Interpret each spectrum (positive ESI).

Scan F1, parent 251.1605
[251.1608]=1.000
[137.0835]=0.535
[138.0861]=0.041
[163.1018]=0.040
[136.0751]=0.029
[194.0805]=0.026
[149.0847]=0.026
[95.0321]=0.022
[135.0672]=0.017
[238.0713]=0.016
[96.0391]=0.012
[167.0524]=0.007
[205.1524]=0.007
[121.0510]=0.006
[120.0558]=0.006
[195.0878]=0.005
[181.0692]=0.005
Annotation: Ranked ion formulas (unconfirmed): C10H23N2O5+ (score 0.14, explains 40%). RT 2.7 min.

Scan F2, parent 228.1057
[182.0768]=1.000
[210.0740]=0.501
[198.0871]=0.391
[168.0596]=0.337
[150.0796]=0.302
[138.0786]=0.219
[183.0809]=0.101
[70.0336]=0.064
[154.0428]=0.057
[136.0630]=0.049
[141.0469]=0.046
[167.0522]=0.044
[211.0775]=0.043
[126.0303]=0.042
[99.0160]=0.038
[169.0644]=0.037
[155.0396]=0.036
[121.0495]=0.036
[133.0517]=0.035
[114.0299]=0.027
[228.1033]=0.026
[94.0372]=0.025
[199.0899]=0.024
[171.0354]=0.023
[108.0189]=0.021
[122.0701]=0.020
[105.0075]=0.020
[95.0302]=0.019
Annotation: Tentative composition C11H18NO2S+. Much of the strong signal is not assigned to this ion. RT 2.8 min.

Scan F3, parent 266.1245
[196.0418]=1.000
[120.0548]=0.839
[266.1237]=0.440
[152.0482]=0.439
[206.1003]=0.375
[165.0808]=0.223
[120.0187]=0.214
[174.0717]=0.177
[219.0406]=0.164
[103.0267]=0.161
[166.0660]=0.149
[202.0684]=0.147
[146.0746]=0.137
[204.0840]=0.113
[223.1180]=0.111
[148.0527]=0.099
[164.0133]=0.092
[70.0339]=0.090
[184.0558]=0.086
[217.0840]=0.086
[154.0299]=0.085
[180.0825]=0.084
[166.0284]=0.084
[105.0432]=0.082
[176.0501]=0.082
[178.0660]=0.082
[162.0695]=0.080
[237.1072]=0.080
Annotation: Losses from the precursor: HNCO to 223.1180. Fragments with one fitting formula: 120.0548 C6H6N3+. RT 2.8 min.

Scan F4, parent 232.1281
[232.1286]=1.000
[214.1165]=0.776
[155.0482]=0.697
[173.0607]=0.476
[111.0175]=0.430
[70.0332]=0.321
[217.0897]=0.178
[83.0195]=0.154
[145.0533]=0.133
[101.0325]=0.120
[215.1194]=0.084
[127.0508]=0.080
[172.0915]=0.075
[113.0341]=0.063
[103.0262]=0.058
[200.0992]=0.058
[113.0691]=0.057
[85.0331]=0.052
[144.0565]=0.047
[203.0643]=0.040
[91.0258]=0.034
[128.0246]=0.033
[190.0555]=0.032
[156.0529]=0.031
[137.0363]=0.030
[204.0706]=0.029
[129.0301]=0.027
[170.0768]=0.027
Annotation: Losses from the precursor: H2O to 214.1165. Fragments with one fitting formula: 113.0341 C4H5N2O2+. RT 2.8 min.

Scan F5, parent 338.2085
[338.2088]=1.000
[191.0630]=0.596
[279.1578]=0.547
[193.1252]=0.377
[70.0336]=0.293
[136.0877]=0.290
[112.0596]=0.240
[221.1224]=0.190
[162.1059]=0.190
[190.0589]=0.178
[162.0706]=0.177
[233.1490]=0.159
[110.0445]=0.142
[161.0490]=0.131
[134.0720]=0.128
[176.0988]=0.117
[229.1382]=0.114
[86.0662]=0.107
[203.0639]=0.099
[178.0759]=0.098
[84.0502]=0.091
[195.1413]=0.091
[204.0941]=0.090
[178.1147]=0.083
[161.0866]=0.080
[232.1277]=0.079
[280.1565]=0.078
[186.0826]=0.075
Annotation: Unassigned. RT 2.9 min.

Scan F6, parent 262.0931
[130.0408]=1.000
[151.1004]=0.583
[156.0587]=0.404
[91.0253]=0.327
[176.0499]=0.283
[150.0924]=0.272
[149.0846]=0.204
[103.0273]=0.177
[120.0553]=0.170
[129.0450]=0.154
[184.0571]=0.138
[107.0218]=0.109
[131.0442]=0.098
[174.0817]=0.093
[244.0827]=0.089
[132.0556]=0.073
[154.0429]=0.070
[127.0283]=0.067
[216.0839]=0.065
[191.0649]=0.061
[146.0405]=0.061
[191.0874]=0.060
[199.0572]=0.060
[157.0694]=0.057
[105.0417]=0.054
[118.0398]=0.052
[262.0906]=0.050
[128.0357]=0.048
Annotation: Fragments with one fitting formula: 132.0556 C7H6N3+, 129.0450 C8H5N2+, 120.0553 C6H6N3+, 118.0398 C6H4N3+. RT 2.9 min.

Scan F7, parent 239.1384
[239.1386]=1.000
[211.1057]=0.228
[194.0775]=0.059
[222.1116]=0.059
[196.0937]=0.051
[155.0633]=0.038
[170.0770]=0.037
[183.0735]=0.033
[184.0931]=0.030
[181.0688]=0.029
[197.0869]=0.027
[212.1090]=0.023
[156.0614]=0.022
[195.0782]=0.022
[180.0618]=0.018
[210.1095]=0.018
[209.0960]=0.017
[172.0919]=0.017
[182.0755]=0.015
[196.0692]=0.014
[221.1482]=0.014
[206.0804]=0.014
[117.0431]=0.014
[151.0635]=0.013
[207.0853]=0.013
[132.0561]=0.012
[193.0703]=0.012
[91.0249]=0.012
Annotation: Losses from the precursor: NH3 to 222.1116, C2H4 to 211.1057. RT 3.0 min.

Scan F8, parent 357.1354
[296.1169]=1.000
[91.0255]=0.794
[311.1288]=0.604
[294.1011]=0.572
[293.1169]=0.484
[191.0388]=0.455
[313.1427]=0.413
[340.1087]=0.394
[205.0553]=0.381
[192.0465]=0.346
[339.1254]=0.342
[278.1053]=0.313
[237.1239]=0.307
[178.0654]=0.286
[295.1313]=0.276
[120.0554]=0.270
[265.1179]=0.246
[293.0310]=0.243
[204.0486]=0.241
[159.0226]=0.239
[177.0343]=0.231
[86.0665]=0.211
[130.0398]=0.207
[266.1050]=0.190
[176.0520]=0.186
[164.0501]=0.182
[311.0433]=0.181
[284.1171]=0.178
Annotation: Losses from the precursor: NH3 to 340.1087, H2O to 339.1254, CH2O2 to 311.1288. Fragments with one fitting formula: 130.0398 C7H4N3+, 120.0554 C6H6N3+. RT 3.0 min.

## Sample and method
Study organism: Several mushrooms species
Mass spectrometer: impact HD
Setting: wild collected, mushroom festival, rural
Material: mushroom fruiting body tissue
Extract: methanol
Title: Mount Pisgah Mushrooms 2019 Samples
Keywords: Mushrooms, Mount Pisgah
Accession: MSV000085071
